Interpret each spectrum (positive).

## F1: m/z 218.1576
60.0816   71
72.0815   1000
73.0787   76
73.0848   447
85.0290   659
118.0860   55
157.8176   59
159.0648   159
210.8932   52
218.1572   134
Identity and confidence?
C10H21N2O3+; most likely C10H20N2O3 as [M+H]+. No structure assigned. Likely class: Carboxylic acids and derivatives. What was isolated is the M+1 isotope of that ion. Estimated probability 0.87. Retention 3.3 min.

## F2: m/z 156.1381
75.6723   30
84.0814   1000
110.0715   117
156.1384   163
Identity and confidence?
C9H18NO+; most likely C9H17NO as [M+H]+. No structure assigned. Estimated probability 0.86. Retention 4.3 min.
Assigned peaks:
m/z 84.0814 C5H10N+ (C4H8O lost)
m/z 156.1384 C9H18NO+ precursor

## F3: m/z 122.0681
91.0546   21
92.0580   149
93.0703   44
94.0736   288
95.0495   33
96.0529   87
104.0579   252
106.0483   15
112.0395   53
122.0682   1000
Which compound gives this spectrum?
Composition C8H9O+; not identified further. What was isolated is the M+1 isotope of that ion. Retention 2.4 min.

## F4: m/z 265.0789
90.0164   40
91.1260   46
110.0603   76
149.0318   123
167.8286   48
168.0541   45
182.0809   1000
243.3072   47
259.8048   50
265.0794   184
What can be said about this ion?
Likely Thymidine, Cc1cn(C2CC(O)C(CO)O2)c(=O)[nH]c1=O (C10H14N2O5, [M+Na]+). Likely class: Pyrimidine nucleosides. This ion alone may not settle the call. Estimated probability 0.74. Retention 4.2 min.
Assigned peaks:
m/z 110.0603 C6H8NO+ (C4H6NNaO4 lost)
m/z 149.0318 C5H6N2NaO2+ (C5H8O3 lost)
m/z 182.0809 C9H12NO3+ (CH2NNaO2 lost)
m/z 265.0794 C10H14N2NaO5+ precursor

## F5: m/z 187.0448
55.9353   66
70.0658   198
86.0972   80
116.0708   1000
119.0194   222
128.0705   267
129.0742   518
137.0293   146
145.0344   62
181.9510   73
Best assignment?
By mass alone: 116.0708 C5H10NO2+. No confident formula. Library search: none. Retention 2.4 min.

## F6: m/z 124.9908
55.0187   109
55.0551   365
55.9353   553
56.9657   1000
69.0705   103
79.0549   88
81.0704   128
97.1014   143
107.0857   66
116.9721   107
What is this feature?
No confident formula. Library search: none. Retention 3.1 min.

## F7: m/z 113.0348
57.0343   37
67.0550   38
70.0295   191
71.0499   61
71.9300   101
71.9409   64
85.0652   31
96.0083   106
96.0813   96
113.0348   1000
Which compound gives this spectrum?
Likely Uracil, O=c1cc[nH]c(=O)[nH]1 (C4H4N2O2, [M+H]+). Retention 3.8 min.

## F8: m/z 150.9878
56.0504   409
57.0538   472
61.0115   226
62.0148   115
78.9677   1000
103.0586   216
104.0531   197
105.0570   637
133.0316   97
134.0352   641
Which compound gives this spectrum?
Ion formula probably C4H7O2S2+. Much of the strong signal is not assigned to this ion. Retention 2.4 min.

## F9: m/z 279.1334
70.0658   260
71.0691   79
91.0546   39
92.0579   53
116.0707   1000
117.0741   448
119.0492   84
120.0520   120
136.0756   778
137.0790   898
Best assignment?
[M+H]+ of C14H18N2O4; a weak lead is tyrosyl-proline, NC(Cc1ccc(O)cc1)C(=O)N1CCCC1C(=O)O or something close to it. Likely class: Carboxylic acids and derivatives. This scan alone may not settle the call. Estimated probability 0.62. Retention 4.8 min.
Assigned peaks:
m/z 70.0658 C4H8N+
m/z 116.0707 C5H10NO2+ (C9H9NO2 lost)
m/z 119.0492 C8H7O+ (C6H12N2O3 lost)
m/z 136.0756 C8H10NO+ (C6H9NO3 lost)
Candidates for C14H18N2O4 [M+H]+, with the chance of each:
tyrosyl-proline, NC(Cc1ccc(O)cc1)C(=O)N1CCCC1C(=O)O, p=62%
other, p=38%

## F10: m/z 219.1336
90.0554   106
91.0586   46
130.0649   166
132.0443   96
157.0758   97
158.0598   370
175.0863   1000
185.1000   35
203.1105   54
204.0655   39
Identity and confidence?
Composition C9H19N2O4+; not identified further. This scan alone may not settle the call. Much of the strong signal is not assigned to this ion. Retention 4.5 min.

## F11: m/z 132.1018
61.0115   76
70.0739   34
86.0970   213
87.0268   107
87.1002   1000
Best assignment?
Composition C6H14NO2+; not identified further. Much of the strong signal is not assigned to this ion. Retention 2.5 min.

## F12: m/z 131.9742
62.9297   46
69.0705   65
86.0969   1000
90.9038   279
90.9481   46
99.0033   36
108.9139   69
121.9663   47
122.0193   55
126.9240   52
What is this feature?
No confident formula. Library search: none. Retention 5.7 min.

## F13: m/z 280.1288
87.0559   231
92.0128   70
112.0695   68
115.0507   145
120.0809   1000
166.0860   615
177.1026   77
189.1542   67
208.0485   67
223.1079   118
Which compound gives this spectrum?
Likely Gly-Gly-Phe, NCC(=O)NCC(=O)NC(Cc1ccccc1)C(=O)O or a close isomer (C13H17N3O4, [M+H]+). Likely class: Carboxylic acids and derivatives. Estimated probability 0.74. Retention 6.1 min.
Assigned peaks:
m/z 87.0559 C3H7N2O+ (C10H11NO3 lost)
m/z 115.0507 C4H7N2O2+ (C9H11NO2 lost)
m/z 120.0809 C8H10N+ (C5H8N2O4 lost)
m/z 166.0860 C9H12NO2+ (C4H6N2O2 lost)
m/z 177.1026 C10H13N2O+ (C3H5NO3 lost)
m/z 223.1079 C11H15N2O3+ (C2H3NO lost)
Candidates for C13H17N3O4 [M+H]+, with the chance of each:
Gly-Gly-Phe, NCC(=O)NCC(=O)NC(Cc1ccccc1)C(=O)O, p=74%
other, p=26%

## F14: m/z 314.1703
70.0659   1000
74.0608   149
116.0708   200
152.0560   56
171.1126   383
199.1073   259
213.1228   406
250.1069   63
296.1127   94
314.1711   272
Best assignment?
Likely Thr-Pro-Pro, CC(O)C(N)C(=O)N1CCCC1C(=O)N1CCCC1C(=O)O or a close isomer (C14H23N3O5, [M+H]+). Likely class: Polypeptides. Estimated probability 0.76. Retention 2.4 min.
Assigned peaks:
m/z 70.0659 C4H8N+
m/z 74.0608 C3H8NO+
m/z 116.0708 C5H10NO2+ (C9H14N2O3 lost)
m/z 152.0560 C4H10NO5+ (C10H14N2 lost)
m/z 171.1126 C8H15N2O2+ (C6H9NO3 lost)
m/z 199.1073 C9H15N2O3+ (C5H9NO2 lost)
m/z 314.1711 C14H24N3O5+ precursor
Candidates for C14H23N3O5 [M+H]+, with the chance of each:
Thr-Pro-Pro, CC(O)C(N)C(=O)N1CCCC1C(=O)N1CCCC1C(=O)O, p=76%
other, p=24%

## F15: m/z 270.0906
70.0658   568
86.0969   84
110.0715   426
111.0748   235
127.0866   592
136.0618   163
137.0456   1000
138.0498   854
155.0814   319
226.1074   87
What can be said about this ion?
Neutral losses: C5H8O4 to 138.0498. By mass alone: 155.0814 C7H11N2O2+, 127.0866 C6H11N2O+, 110.0715 C5H8N3+, 86.0969 C5H12N+. No confident formula. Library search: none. Retention 2.4 min.

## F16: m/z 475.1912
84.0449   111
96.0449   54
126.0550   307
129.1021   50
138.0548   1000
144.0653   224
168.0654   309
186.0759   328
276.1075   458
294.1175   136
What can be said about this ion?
By mass alone: 138.0548 C7H8NO2+, 129.1021 C6H13N2O+, 126.0550 C6H8NO2+, 96.0449 C5H6NO+, 84.0449 C4H6NO+. No confident formula. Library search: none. Retention 2.4 min.

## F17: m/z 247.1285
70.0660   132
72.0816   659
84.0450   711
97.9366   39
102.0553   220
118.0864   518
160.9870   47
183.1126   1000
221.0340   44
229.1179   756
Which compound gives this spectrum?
[M+H]+ of C10H18N2O5; a weak lead is H-glu-val-oh, CC(C)C(NC(=O)C(N)CCC(=O)O)C(=O)O or something close to it. Likely class: Carboxylic acids and derivatives. Estimated probability 0.65. Retention 3.1 min.
Assigned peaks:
m/z 70.0660 C4H8N+ (C6H11NO5 lost)
m/z 72.0816 C4H10N+ (C6H9NO5 lost)
m/z 84.0450 C4H6NO+ (C6H13NO4 lost)
m/z 102.0553 C4H8NO2+ (C6H11NO3 lost)
m/z 118.0864 C5H12NO2+ (C5H7NO3 lost)
m/z 183.1126 C9H15N2O2+ (CH2O2 + H2O lost)
m/z 229.1179 C10H17N2O4+ (H2O lost)
Candidates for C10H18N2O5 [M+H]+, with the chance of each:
H-glu-val-oh, CC(C)C(NC(=O)C(N)CCC(=O)O)C(=O)O, p=65%
gamma-glutamylvaline, CC(C)C(NC(=O)CCC(N)C(=O)O)C(=O)O, p=4%
other, p=31%

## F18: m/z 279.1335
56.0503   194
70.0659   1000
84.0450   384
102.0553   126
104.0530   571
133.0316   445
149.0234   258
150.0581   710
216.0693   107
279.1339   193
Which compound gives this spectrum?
[M+H]+ of C14H18N2O4; a weak lead is prolyltyrosine, O=C(O)C(Cc1ccc(O)cc1)NC(=O)C1CCCN1 or something close to it. Likely class: Carboxylic acids and derivatives. Estimated probability 0.62. Retention 4.0 min.
Assigned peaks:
m/z 56.0503 C3H6N+
m/z 70.0659 C4H8N+
m/z 84.0450 C4H6NO+ (C10H13NO3 lost)
m/z 102.0553 C4H8NO2+ (C10H11NO2 lost)
m/z 149.0234 C8H5O3+ (C6H14N2O lost)
m/z 279.1339 C14H19N2O4+ precursor
Candidates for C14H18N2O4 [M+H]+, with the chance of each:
prolyltyrosine, O=C(O)C(Cc1ccc(O)cc1)NC(=O)C1CCCN1, p=62%
other, p=38%

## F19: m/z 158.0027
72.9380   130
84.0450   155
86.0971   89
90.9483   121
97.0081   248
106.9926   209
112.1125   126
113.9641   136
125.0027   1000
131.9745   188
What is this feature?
No confident formula. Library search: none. Retention 2.4 min.

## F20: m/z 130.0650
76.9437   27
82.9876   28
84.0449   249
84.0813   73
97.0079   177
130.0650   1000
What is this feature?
Ion formula probably C9H8N+. May be an in-source fragment. Retention 6.0 min.

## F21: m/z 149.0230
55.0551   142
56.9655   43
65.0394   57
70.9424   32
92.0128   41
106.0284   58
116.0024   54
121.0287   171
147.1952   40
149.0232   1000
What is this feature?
Composition C8H5O3+; not identified further. Retention 5.0 min.

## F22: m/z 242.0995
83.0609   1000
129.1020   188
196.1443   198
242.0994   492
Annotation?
Composition C9H17NNaO5+; not identified further. This ion alone may not settle the call. Much of the strong signal is not assigned to this ion. Retention 4.7 min.

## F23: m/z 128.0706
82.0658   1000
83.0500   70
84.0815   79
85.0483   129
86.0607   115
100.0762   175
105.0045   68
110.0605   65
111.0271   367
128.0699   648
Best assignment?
Composition C6H10NO2+; not identified further. This scan alone may not settle the call. Estimated probability 0.96. Retention 3.5 min.
Assigned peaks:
m/z 82.0658 C5H8N+ (CH2O2 lost)
m/z 83.0500 C5H7O+ (CH3NO lost)
m/z 84.0815 C5H10N+ (CO2 lost)
m/z 86.0607 C4H8NO+ (C2H2O lost)
m/z 100.0762 C5H10NO+ (CO lost)
m/z 110.0605 C6H8NO+ (H2O lost)
m/z 128.0699 C6H10NO2+ precursor

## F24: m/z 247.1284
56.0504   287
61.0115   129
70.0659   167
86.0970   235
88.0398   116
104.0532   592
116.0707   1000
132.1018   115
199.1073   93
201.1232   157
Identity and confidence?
[M+H]+ of C10H18N2O5; a weak lead is Asp-Ile, CCC(C)C(NC(=O)C(N)CC(=O)O)C(=O)O or something close to it. Likely class: Carboxylic acids and derivatives. Estimated probability 0.62. Retention 4.7 min.
Assigned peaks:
m/z 56.0504 C3H6N+ (C7H13NO5 lost)
m/z 70.0659 C4H8N+ (C6H11NO5 lost)
m/z 86.0970 C5H12N+ (C5H7NO5 lost)
m/z 88.0398 C3H6NO2+ (C7H13NO3 lost)
m/z 116.0707 C5H10NO2+ (C5H9NO3 lost)
m/z 132.1018 C6H14NO2+ (C4H5NO3 lost)
m/z 199.1073 C9H15N2O3+ (CH4O2 lost)
m/z 201.1232 C9H17N2O3+ (CH2O2 lost)
Candidates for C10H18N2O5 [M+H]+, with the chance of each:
Asp-Ile, CCC(C)C(NC(=O)C(N)CC(=O)O)C(=O)O, p=62%
aspartylleucine, CC(C)CC(NC(=O)C(N)CC(=O)O)C(=O)O, p=11%
other, p=27%

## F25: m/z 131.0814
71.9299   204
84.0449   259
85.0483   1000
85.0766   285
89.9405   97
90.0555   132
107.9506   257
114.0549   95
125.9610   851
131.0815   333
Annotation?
Ion formula probably C5H11N2O2+. This scan alone may not settle the call. Much of the strong signal is not assigned to this ion. Retention 2.7 min.

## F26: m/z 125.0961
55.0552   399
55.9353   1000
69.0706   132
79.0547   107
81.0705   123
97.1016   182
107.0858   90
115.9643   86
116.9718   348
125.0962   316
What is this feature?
Ion formula probably C8H13O+. This ion alone may not settle the call. Much of the strong signal is not assigned to this ion. Retention 5.3 min.

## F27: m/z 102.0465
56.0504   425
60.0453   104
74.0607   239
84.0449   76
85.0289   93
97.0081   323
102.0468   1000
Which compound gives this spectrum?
No confident formula. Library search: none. Retention 4.3 min.

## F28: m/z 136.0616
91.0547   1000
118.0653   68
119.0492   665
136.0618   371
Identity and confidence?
Composition C5H6N5+; not identified further. Much of the strong signal is not assigned to this ion. Retention 2.8 min.

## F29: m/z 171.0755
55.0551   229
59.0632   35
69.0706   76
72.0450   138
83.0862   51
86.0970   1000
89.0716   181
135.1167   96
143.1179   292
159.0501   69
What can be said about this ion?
Ion formula probably C7H11N2O3+. This ion alone may not settle the call. Much of the strong signal is not assigned to this ion. Retention 4.9 min.

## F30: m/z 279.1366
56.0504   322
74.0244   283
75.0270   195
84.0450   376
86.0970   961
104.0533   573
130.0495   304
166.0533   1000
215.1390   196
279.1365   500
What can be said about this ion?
C11H23N2O4S+; most likely C11H22N2O4S as [M+H]+. No structure assigned. Likely class: Carboxylic acids and derivatives. Estimated probability 0.76. Retention 2.4 min.
Assigned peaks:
m/z 56.0504 C3H6N+
m/z 74.0244 C2H4NO2+
m/z 75.0270 C3H7S+
m/z 84.0450 C4H6NO+ (C7H17NO3S lost)
m/z 86.0970 C5H12N+ (C6H11NO4S lost)
m/z 104.0533 C4H10NS+ (C7H13NO4 lost)
m/z 130.0495 C5H8NO3+ (C6H15NOS lost)
m/z 166.0533 C5H12NO3S+ (C6H11NO lost)
m/z 215.1390 C10H19N2O3+ (CH4OS lost)
m/z 279.1365 C11H23N2O4S+ precursor

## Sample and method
Mass spectrometer: Q Exactive
Run details: method: iterative inclusion list acquisition; material: sewage sludge
Dataset: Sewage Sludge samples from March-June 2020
